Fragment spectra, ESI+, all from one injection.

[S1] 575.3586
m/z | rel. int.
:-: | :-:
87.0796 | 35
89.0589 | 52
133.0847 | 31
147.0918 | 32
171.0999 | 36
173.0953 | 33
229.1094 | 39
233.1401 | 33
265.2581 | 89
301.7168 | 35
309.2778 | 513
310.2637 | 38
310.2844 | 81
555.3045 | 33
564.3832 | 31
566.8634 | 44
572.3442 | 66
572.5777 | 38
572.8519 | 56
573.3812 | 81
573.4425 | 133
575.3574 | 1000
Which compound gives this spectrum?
Fragments with one fitting formula: 147.0918 C9H11N2+, 89.0589 C4H9O2+. Observed at 424 s.

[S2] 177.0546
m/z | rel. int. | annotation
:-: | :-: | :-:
149.0232 | 1000 | C8H5O3+ loss of C2H4
150.0252 | 134 | 
177.0560 | 112 | C10H9O3+ precursor
What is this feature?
Composition C10H9O3+; not identified further. This scan alone may not settle the call. Observed at 268 s.
Chance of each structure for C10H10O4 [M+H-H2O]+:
Monoethyl phthalate, CCOC(=O)c1ccccc1C(=O)O, p=0.32
none of these, p=0.68

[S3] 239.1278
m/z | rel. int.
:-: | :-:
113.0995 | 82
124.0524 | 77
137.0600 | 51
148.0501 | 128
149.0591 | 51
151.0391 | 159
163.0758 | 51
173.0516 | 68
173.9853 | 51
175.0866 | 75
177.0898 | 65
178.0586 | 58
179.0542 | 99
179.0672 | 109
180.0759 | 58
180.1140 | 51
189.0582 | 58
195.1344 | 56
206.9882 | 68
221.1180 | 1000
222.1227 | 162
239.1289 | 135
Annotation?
Likely formula C13H18O4 ([M+H]+, ion C13H19O4+). Observed at 369 s.

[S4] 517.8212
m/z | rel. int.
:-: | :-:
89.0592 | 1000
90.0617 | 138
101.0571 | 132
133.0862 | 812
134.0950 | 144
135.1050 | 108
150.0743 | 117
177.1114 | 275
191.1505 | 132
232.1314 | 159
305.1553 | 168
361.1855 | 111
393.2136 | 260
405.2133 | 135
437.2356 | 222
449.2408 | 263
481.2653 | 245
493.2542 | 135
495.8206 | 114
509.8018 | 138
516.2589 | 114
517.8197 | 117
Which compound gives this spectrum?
Fragments with one fitting formula: 133.0862 C6H13O3+, 89.0592 C4H9O2+. Observed at 192 s.

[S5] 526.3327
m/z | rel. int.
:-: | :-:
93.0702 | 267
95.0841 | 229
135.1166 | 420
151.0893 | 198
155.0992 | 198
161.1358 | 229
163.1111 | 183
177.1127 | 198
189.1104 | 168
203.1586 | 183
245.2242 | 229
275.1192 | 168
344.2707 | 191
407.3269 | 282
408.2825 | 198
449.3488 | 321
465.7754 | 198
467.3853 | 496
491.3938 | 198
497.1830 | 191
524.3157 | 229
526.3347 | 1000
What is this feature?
Fragments with one fitting formula: 135.1166 C10H15+, 93.0702 C7H9+. Observed at 462 s.

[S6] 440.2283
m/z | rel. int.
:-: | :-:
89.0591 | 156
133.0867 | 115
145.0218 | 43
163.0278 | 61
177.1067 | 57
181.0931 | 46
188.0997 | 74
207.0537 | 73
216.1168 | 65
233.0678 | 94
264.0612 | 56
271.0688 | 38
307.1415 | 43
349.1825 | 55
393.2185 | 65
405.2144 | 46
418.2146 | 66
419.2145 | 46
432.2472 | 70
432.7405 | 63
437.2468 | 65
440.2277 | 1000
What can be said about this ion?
Best ion formula, uncertain: C22H34NO8+. This scan alone may not settle the call. Observed at 181 s.

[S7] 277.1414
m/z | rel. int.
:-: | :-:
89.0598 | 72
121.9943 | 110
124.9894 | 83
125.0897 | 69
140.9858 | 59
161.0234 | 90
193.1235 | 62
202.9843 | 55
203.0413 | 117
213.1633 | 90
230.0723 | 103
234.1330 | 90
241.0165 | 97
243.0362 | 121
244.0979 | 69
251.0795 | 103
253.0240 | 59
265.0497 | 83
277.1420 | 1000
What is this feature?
Best ion formula, uncertain: C14H22NaO4+. This ion alone may not settle the call. Observed at 257 s.

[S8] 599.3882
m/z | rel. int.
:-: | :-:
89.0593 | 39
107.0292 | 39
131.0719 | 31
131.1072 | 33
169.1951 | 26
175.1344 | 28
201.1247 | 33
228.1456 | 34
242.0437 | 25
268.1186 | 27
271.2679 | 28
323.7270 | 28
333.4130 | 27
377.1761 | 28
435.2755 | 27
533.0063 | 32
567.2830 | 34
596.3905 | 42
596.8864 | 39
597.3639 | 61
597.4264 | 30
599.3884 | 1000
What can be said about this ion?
Best ion formula, uncertain: C34H56NaO7+. This ion alone may not settle the call. Observed at 411 s.

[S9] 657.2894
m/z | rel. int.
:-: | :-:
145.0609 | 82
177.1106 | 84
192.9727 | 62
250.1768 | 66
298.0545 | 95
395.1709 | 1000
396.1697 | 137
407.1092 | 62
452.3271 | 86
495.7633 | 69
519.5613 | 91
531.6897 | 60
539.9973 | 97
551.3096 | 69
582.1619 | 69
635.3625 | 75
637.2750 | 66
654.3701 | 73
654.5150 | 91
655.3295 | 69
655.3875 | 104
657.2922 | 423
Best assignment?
Fragments with one fitting formula: 145.0609 C5H9N2O3+. Observed at 332 s.

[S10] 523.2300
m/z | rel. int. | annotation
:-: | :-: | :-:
221.1179 | 118 | C13H17O3+
243.0983 | 204 | C13H16NaO3+
261.1102 | 258 | C13H18NaO4+
263.1272 | 142 | C15H19O4+
285.1107 | 1000 | C17H17O4+
286.1135 | 140 | 
303.1219 | 95 | C17H19O5+
337.0969 | 62 | 
355.1044 | 76 | 
Which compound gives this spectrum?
[M+Na]+ of C28H36O8; best candidate, uncertain: Confluentic acid, CCCCCC(=O)Cc1cc(OC)cc(O)c1C(=O)Oc1cc(CCCCC)c(C(=O)O)c(OC)c1. Class: Depsides and depsidones. Observed at 371 s.
Chance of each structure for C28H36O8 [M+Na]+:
Confluentic acid, CCCCCC(=O)Cc1cc(OC)cc(O)c1C(=O)Oc1cc(CCCCC)c(C(=O)O)c(OC)c1, p=0.50
none of these, p=0.50

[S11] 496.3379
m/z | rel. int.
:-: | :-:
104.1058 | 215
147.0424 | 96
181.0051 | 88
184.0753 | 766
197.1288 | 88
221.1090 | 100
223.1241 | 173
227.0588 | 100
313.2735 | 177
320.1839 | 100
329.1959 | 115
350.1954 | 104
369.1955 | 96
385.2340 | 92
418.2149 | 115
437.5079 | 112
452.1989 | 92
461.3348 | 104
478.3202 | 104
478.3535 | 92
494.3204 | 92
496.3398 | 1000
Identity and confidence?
Composition C24H51NO7P+; not identified further. This scan alone may not settle the call. Observed at 366 s.

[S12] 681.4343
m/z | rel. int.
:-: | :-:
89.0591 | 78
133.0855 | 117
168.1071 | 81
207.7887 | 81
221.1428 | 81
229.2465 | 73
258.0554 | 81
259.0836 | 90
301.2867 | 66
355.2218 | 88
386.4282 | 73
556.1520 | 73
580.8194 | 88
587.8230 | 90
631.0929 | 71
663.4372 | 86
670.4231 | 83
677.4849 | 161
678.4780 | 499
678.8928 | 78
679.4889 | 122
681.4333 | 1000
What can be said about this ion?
Fragments with one fitting formula: 133.0855 C6H13O3+, 89.0591 C4H9O2+. Observed at 392 s.

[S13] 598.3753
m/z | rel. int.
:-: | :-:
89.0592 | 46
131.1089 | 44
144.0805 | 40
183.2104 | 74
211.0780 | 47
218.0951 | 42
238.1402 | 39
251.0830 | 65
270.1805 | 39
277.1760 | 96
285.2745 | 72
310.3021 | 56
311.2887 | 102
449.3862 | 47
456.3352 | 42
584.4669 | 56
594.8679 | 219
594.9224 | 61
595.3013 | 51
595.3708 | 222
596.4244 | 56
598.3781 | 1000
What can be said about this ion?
Fragments with one fitting formula: 144.0805 C10H10N+, 89.0592 C4H9O2+. Observed at 451 s.

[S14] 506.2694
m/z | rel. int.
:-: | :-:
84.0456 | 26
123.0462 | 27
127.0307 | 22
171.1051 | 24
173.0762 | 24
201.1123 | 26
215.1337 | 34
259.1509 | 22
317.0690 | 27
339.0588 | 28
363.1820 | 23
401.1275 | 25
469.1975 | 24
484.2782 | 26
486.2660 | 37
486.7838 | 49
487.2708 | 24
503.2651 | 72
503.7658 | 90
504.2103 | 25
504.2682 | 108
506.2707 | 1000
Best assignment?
Best ion formula, uncertain: C25H41NNaO8+. This ion alone may not settle the call. Observed at 231 s.

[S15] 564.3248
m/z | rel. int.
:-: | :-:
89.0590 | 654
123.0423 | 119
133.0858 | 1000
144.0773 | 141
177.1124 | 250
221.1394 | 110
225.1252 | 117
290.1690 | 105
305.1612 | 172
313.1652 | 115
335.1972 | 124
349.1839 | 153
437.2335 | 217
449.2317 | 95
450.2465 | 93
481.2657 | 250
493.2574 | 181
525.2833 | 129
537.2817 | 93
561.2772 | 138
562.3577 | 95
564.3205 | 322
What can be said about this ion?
Fragments with one fitting formula: 133.0858 C6H13O3+, 89.0590 C4H9O2+. Observed at 196 s.

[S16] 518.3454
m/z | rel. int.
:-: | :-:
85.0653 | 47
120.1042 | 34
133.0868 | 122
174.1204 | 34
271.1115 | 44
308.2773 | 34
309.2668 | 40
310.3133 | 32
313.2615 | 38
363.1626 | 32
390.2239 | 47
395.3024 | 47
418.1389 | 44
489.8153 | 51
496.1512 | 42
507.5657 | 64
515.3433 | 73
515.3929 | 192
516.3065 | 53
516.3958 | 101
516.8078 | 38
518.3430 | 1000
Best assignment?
Fragments with one fitting formula: 85.0653 C5H9O+. Observed at 428 s.

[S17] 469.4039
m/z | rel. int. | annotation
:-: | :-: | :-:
95.0847 | 82 | C7H11+
109.1011 | 110 | C8H13+
119.0842 | 86 | 
135.1186 | 95 | 
137.1320 | 54 | C10H17+
149.1332 | 173 | C11H17+
163.1491 | 239 | 
175.1482 | 72 | C13H19+
177.1640 | 89 | C13H21+
189.1630 | 123 | C14H21+
191.1800 | 1000 | C14H23+
192.1828 | 89 | 
203.1821 | 131 | 
205.1935 | 167 | 
206.2025 | 66 | 
217.1976 | 160 | 
219.2122 | 300 | 
247.2411 | 96 | C18H31+
409.3835 | 748 | C30H49+ loss of C2H4O2
410.3857 | 233 | 
411.3939 | 62 | 
469.4045 | 501 | C32H53O2+ precursor
What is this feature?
Likely formula C32H52O2 ([M+H]+, ion C32H53O2+). Class: Prenol lipids. This scan alone may not settle the call. Observed at 456 s.
Chance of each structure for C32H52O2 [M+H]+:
beta-amyrin acetate, CC(=O)OC1CCC2(C)C(CCC3(C)C2CC=C2C4CC(C)(C)CCC4(C)CCC23C)C1(C)C, p=0.06
CC(=O)OC1CCC2(C)C(CCC3(C)C2CC=C2C4C(C)C(C)CCC4(C)CCC23C)C1(C)C, p=0.06
none of these, p=0.88

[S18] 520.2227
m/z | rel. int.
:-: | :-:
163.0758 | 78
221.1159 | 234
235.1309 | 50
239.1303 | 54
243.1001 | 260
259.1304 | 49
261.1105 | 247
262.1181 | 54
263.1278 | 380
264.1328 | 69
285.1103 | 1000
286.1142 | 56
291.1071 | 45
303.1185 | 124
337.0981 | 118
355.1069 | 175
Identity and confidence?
Not annotated. Observed at 373 s.

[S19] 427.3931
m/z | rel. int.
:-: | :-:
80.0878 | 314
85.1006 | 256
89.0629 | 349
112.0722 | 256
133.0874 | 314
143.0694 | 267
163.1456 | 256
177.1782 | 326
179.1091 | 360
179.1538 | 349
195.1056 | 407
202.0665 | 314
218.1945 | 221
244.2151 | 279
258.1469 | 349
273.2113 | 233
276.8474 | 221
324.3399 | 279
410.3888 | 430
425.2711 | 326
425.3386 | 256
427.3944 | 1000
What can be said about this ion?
Best ion formula, uncertain: C30H51O+. Some main peaks are unassigned, so the spectrum may be mixed. Observed at 391 s.

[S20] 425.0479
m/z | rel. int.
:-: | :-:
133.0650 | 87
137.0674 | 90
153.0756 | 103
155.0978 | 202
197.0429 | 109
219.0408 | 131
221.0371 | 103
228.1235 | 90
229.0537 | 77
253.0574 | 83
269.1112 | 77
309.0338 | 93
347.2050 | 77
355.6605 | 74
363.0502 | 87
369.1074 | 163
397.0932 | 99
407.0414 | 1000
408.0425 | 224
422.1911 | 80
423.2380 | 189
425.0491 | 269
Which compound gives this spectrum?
Best ion formula, uncertain: C19H14NaO10+. Observed at 190 s.

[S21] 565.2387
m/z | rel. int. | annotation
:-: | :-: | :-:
266.8804 | 40 | 
277.0989 | 42 | 
285.1072 | 141 | 
291.1365 | 42 | C20H19O2+
294.1205 | 44 | 
300.1544 | 45 | 
303.1232 | 1000 | C17H19O5+
304.1261 | 146 | 
305.1239 | 100 | C13H21O8+
389.2498 | 40 | 
465.1831 | 44 | 
536.1785 | 45 | 
563.3544 | 243 | 
565.2456 | 208 | C30H38NaO9+ precursor
Annotation?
Tentatively CCCCCC(=O)Cc1cc(OC)cc(O)c1C(=O)Oc1cc(CC(=O)CCCCC)c(C(=O)O)c(OC)c1 or a related isomer (C30H38O9, [M+Na]+). Observed at 363 s.

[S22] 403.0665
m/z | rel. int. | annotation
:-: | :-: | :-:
216.0479 | 58 | 
229.0517 | 162 | 
231.0635 | 46 | 
243.0676 | 221 | 
244.0728 | 47 | 
257.0439 | 150 | C14H9O5+
287.0627 | 101 | 
311.0568 | 141 | 
313.0327 | 319 | C16H9O7+ loss of C3H6O3
339.0500 | 1000 | C18H11O7+ loss of CH2O2 + H2O
340.0554 | 122 | 
357.0616 | 80 | 
367.0471 | 328 | 
368.0531 | 42 | 
385.0579 | 381 | 
386.0601 | 49 | 
Annotation?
Likely Constictic acid, COc1cc(C)c2c(c1C=O)Oc1c(c(CO)c(O)c3c1C(O)OC3=O)OC2=O or a close isomer (C19H14O10, [M+H]+). Observed at 190 s.
Chance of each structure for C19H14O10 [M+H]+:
Constictic acid, COc1cc(C)c2c(c1C=O)Oc1c(c(CO)c(O)c3c1C(O)OC3=O)OC2=O, p=0.43
none of these, p=0.57
